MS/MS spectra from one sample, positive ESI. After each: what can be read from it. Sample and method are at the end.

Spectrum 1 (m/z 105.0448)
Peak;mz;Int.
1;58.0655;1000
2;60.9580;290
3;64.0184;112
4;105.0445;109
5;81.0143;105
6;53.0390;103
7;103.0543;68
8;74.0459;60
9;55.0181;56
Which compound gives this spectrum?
Ion formula probably C6H5N2+. This spectrum alone may not be enough to confirm it. Much of the strong signal is not assigned to this ion. Retention time: 7.9 min.

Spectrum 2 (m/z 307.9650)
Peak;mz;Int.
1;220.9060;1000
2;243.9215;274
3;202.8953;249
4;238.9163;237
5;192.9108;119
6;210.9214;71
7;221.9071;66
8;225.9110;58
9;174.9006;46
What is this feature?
Reads as inorganic or metal-containing ion. Retention time: 7.9 min.

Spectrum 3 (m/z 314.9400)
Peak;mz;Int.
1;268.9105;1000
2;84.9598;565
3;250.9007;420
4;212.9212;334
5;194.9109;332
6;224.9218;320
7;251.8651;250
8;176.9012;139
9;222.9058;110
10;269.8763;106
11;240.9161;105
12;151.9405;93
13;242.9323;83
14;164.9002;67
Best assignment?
Reads as inorganic or metal-containing ion. Retention time: 8.0 min.

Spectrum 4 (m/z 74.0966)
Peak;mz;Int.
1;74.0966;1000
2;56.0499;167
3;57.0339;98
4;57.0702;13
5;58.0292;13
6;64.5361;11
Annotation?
Ion formula probably C4H12N+. Retention time: 8.0 min.

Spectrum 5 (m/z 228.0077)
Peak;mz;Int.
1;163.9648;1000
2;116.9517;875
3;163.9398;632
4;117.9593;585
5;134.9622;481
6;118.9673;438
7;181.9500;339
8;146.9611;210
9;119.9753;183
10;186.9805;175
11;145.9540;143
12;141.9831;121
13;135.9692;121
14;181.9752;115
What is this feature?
Reads as inorganic or metal-containing ion. Retention time: 8.0 min.

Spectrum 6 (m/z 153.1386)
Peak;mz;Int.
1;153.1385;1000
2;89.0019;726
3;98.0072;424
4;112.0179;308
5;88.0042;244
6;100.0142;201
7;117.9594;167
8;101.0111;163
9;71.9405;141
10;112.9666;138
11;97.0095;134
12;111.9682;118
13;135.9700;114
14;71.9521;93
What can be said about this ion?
Ion formula probably C9H17N2+. This ion alone may not settle the call. Much of the strong signal is not assigned to this ion. Retention time: 8.0 min.

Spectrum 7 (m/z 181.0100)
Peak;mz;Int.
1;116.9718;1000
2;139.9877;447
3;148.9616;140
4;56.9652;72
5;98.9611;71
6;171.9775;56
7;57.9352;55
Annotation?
Reads as inorganic or metal-containing ion. Retention time: 8.0 min.

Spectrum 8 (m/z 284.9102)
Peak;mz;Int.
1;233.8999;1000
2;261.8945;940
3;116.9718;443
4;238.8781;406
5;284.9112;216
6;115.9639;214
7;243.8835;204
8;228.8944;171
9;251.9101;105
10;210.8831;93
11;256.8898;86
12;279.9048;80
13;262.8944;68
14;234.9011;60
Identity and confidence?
Reads as inorganic or metal-containing ion. Retention time: 8.0 min.

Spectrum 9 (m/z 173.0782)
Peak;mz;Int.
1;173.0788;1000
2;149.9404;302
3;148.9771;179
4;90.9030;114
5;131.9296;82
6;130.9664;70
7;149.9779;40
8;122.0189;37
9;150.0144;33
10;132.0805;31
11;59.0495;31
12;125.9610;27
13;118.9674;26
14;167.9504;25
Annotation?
Reads as inorganic or metal-containing ion. Retention time: 8.0 min.

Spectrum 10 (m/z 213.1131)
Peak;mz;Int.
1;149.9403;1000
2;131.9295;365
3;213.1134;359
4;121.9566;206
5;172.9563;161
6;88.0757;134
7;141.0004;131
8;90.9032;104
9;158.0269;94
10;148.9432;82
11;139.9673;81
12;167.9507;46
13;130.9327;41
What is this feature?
Reads as inorganic or metal-containing ion. Retention time: 8.1 min.

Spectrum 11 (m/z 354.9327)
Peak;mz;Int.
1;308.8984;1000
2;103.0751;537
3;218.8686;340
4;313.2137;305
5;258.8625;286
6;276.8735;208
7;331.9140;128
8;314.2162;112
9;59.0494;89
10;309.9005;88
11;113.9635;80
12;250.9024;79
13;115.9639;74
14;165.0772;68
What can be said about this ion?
Reads as inorganic or metal-containing ion. Retention time: 8.1 min.

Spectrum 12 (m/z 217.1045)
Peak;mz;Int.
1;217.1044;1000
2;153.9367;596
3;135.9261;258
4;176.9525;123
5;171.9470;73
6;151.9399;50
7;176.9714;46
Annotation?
Reads as inorganic or metal-containing ion. Retention time: 8.1 min.

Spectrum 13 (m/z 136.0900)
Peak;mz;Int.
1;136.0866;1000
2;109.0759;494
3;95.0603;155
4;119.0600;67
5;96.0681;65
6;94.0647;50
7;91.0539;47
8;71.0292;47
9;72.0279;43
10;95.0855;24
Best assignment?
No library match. Formula: undetermined. Retention time: 8.1 min.

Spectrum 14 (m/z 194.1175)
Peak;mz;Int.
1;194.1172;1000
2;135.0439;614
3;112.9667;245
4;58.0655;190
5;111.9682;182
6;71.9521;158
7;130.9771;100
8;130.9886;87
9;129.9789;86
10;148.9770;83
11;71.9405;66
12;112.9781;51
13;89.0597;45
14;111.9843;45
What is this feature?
Likely formula C11H16NO2 ([M]+, ion C11H16NO2+). Retention time: 8.1 min.

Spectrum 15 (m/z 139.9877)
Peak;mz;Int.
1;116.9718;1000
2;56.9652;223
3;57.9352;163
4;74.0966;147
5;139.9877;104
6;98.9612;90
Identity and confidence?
Reads as inorganic or metal-containing ion. This scan alone may not settle the call. Retention time: 8.1 min.

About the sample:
Source given for the study: food fermentation metagenome
MS platform: Q Exactive
Preparation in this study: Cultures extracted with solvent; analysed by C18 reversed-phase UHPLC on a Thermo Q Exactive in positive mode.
Method: C18 RP-UHPLC positive, Q Exactive
Study: cheese cultures - Jan 2018
